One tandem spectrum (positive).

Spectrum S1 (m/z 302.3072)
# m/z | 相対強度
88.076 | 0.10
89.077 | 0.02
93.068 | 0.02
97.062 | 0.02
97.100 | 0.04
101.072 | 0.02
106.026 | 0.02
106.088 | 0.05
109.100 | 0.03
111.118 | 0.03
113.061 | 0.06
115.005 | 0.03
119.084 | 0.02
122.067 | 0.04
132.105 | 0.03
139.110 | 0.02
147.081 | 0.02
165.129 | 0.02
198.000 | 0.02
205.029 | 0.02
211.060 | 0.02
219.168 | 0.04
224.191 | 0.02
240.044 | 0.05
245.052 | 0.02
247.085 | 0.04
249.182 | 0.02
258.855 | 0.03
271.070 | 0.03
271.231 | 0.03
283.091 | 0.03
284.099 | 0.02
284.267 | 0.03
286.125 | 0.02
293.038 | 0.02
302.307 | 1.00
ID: Tentative composition C18H40NO2+. tR 4.5 min.

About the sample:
MS platform: maXis
Study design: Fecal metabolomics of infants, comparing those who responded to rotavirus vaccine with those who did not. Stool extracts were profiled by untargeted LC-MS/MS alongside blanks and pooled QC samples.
Run details: run type: blank
Study: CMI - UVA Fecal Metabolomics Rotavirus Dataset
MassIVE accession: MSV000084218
